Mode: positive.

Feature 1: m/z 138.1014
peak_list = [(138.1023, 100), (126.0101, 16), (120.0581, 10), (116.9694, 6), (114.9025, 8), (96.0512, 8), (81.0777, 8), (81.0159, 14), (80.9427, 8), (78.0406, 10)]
Tentative composition C7H12N3+. It comes off at 13.4 min.

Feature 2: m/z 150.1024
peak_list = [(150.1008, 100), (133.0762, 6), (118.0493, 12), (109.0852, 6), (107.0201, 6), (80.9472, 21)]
Likely formula C8H11N3 ([M+H]+, ion C8H12N3+). It comes off at 13.7 min.

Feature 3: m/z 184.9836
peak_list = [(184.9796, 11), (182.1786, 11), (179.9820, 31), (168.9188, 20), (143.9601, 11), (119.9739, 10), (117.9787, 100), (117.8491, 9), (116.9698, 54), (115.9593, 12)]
Likely inorganic or metal-containing ion. It comes off at 13.7 min.

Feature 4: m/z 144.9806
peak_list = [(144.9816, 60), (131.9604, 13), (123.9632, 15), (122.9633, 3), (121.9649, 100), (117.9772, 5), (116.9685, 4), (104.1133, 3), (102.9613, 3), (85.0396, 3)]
Likely inorganic or metal-containing ion. It comes off at 13.9 min.

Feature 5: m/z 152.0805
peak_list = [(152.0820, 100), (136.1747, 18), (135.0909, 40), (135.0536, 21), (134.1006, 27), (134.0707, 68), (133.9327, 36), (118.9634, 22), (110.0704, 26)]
Likely formula C7H9N3O ([M+H]+, ion C7H10N3O+). It comes off at 13.9 min.

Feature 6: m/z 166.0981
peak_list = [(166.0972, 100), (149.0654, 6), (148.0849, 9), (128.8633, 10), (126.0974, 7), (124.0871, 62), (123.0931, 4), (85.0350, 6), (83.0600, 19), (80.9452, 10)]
Neutral losses: C2H2O to 124.0871. Fragments with one fitting formula: 83.0600 C4H7N2+. Ranked ion formulas (unconfirmed): C8H12N3O+ (score 0.43, explains 49%). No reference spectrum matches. It comes off at 14.0 min.

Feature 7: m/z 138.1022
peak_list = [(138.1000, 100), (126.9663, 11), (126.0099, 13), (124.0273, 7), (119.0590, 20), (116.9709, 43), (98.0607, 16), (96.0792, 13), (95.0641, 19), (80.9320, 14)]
Tentative composition C7H12N3+. This scan alone may not settle the call. It comes off at 14.0 min.

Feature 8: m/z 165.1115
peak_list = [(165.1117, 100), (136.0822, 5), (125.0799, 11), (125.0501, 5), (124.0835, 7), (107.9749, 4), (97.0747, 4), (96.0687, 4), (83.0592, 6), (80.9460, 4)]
Tentative composition C8H13N4+. This scan alone may not settle the call. It comes off at 14.1 min.

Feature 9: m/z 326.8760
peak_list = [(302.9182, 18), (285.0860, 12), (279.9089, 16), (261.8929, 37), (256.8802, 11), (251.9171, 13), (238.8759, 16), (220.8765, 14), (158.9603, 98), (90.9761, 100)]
Likely inorganic or metal-containing ion. This scan alone may not settle the call. It comes off at 14.1 min.

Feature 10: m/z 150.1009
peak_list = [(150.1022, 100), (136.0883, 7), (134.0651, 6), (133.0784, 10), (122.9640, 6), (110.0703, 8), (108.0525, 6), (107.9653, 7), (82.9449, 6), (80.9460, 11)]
Tentative composition C8H12N3+. This scan alone may not settle the call. It comes off at 14.2 min.

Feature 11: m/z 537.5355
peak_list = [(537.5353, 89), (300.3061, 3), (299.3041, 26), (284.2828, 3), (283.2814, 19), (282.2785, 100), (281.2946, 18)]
Tentatively N-[2-(hexadecanoylamino)ethyl]hexadecanamide, CCCCCCCCCCCCCCCC(=O)NCCNC(=O)CCCCCCCCCCCCCCC or a related isomer (C34H68N2O2, [M+H]+). Class: Fatty Acyls. It comes off at 14.2 min.
Possible structures for C34H68N2O2 [M+H]+ (probability): 68% N-[2-(hexadecanoylamino)ethyl]hexadecanamide, CCCCCCCCCCCCCCCC(=O)NCCNC(=O)CCCCCCCCCCCCCCC | 32% other
Fragment ions: 281.2946 = C18H37N2+ | 282.2785 = C18H36NO+ | 299.3041 = C18H39N2O+ | 537.5353 = C34H69N2O2+ precursor

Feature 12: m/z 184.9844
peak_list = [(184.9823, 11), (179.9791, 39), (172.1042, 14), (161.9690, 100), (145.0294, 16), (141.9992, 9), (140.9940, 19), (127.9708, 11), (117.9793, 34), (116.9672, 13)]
Likely inorganic or metal-containing ion. It comes off at 14.2 min.

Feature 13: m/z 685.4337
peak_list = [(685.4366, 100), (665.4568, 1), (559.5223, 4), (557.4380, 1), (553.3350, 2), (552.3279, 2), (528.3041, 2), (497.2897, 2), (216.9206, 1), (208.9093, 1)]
Tentative composition C42H63NaO4P+. Another ion of the same compound would help confirm this. It comes off at 14.3 min.

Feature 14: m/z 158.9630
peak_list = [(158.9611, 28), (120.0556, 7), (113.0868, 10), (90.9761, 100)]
Probably not a sample metabolite as such: salt cluster ion, C2H2O4Na3+. This scan alone may not settle the call. It comes off at 14.3 min.

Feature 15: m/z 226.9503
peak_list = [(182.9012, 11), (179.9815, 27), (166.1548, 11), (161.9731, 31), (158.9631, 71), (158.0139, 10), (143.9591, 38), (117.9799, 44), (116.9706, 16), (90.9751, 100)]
Likely inorganic or metal-containing ion. This scan alone may not settle the call. It comes off at 14.3 min.

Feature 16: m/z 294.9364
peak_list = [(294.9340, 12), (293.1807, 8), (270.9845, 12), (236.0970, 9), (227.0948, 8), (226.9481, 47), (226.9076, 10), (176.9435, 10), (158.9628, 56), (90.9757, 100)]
Likely inorganic or metal-containing ion. It comes off at 14.4 min.

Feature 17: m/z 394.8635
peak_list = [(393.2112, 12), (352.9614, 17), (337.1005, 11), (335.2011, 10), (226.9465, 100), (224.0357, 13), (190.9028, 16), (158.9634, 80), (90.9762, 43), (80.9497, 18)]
Likely inorganic or metal-containing ion. It comes off at 14.4 min.

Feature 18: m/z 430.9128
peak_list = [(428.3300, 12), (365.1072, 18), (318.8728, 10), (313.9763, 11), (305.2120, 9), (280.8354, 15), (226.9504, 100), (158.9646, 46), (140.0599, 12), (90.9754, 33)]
Likely inorganic or metal-containing ion. This scan alone may not settle the call. It comes off at 14.4 min.

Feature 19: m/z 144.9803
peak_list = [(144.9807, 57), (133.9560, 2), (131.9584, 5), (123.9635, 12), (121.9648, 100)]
Likely inorganic or metal-containing ion. It comes off at 14.5 min.

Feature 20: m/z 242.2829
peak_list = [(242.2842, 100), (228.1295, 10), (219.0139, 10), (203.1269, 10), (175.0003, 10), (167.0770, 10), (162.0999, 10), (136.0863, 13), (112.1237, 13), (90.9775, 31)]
Tentative composition C16H36N+. This scan alone may not settle the call. It comes off at 14.5 min.

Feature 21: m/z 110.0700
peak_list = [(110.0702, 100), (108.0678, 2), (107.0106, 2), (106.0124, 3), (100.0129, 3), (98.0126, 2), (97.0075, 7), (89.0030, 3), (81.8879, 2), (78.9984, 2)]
Ion formula C5H8N3+; adduct and structure open. This scan alone may not settle the call. It comes off at 14.5 min.

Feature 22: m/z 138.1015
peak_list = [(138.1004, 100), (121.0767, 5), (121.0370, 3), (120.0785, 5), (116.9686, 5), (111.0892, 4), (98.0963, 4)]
Ion formula C7H12N3+; adduct and structure open. This scan alone may not settle the call. It comes off at 14.5 min.

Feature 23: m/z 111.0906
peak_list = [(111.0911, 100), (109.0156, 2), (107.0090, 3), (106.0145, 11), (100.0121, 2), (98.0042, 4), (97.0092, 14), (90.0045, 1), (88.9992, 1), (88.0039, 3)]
Tentative composition C6H11N2+. This scan alone may not settle the call. It comes off at 14.6 min.

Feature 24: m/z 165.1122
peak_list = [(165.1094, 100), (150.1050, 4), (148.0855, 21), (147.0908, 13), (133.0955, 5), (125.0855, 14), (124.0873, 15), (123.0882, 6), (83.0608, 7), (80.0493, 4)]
Neutral losses: NH3 to 148.0855. Fragments with one fitting formula: 83.0608 C4H7N2+, 80.0493 C5H6N+. No formula scored well. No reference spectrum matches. It comes off at 14.6 min.

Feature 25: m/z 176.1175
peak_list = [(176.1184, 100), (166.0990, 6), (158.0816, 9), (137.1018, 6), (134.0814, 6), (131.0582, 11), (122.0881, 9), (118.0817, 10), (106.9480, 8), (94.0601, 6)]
Tentative composition C10H14N3+. It comes off at 14.6 min.

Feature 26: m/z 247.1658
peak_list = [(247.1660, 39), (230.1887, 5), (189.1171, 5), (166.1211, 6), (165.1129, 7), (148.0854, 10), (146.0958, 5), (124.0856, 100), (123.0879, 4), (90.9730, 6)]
Tentative composition C12H19N6+. It comes off at 14.6 min.
Fragment ions: 124.0856 = C6H10N3+ (loss of C6H9N3) | 148.0854 = C8H10N3+ (loss of C4H9N3) | 165.1129 = C8H13N4+ (loss of C4H6N2) | 247.1660 = C12H19N6+ precursor

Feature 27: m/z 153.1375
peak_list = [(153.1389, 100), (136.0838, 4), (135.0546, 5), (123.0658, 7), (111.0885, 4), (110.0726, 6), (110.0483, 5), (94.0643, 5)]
Tentative composition C9H17N2+. This scan alone may not settle the call. It comes off at 14.6 min.

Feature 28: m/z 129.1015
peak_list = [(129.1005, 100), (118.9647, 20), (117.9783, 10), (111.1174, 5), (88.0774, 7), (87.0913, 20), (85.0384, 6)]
Ion formula C6H13N2O+; adduct and structure open. This scan alone may not settle the call. It comes off at 14.6 min.

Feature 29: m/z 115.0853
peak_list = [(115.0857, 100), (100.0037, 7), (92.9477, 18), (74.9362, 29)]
Tentative composition C5H11N2O+. It comes off at 14.6 min.

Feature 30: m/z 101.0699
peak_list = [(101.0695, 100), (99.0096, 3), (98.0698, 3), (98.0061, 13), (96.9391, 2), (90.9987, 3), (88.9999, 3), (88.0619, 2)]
Ion formula C4H9N2O+; adduct and structure open. This scan alone may not settle the call. It comes off at 14.6 min.

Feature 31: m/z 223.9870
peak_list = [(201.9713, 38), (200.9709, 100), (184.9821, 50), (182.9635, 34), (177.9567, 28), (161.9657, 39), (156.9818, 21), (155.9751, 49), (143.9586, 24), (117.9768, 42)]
Likely inorganic or metal-containing ion. It comes off at 14.6 min.

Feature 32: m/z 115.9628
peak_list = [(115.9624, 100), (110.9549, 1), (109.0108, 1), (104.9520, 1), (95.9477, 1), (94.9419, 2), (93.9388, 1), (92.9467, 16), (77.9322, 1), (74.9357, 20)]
Likely inorganic or metal-containing ion. This scan alone may not settle the call. It comes off at 14.7 min.

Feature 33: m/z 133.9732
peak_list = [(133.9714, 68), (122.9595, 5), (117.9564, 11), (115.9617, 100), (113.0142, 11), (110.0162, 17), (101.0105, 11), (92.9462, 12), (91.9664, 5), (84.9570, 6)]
Likely inorganic or metal-containing ion. It comes off at 14.7 min.

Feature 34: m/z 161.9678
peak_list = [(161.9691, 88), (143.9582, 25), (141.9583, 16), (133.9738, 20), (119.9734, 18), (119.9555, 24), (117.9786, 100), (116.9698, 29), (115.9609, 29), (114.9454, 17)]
Likely inorganic or metal-containing ion. This scan alone may not settle the call. It comes off at 14.7 min.

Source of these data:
Species: Citrus sinensis
MS platform: maXis 4G
Study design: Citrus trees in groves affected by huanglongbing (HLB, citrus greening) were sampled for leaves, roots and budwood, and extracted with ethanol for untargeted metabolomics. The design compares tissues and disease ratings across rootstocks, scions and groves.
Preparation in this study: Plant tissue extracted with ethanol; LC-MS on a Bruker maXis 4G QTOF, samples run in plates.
Genotype: rootstock: Sour Orange
Material: Roots
Health: Survivor
Strain: Parson Brown
Hlb disease rating: 2.5
Dataset: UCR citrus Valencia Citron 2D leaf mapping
